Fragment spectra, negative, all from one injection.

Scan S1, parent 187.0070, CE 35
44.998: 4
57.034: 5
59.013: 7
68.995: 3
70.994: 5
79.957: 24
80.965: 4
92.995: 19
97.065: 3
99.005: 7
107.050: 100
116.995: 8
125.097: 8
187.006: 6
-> Mass differences fit SO3 to 107.050. Likely p-Cresol sulfate, Cc1ccc(OS(=O)(=O)O)cc1 (C7H8O4S, [M-H]-). Class: Organic sulfuric acids and derivatives. A better scan would help confirm this. (p = 0.70) The spectrum may be mixed. RT 7.5 min.
Chance of each structure for C7H8O4S [M-H]-: p-Cresol sulfate, Cc1ccc(OS(=O)(=O)O)cc1 (70%); o-cresol sulfate, Cc1ccccc1OS(=O)(=O)O (7%); none of these (23%)

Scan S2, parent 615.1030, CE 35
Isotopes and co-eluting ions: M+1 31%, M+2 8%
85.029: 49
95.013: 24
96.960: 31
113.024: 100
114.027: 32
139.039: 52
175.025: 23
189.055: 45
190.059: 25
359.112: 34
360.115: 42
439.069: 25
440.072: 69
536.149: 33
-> Mass differences fit C6H8O6 to 439.069. No confident formula. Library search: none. RT 7.5 min.

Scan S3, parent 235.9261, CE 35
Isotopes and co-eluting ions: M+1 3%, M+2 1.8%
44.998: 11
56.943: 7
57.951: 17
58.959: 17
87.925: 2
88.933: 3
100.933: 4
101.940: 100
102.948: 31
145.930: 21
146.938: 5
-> Reads as inorganic or metal-containing ion. (p = 0.80). RT 7.5 min.

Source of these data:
Species: Homo sapiens
MS platform: Thermo Orbitrap Fusion Lumos Tribrid
Method: reversed-phase negative
Clinical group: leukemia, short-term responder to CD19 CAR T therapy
Material: bone marrow serum
Treatment: CD19 CAR T cell therapy
Time: day 28 after CAR T infusion
Sample: outcome: Short term responders
Title: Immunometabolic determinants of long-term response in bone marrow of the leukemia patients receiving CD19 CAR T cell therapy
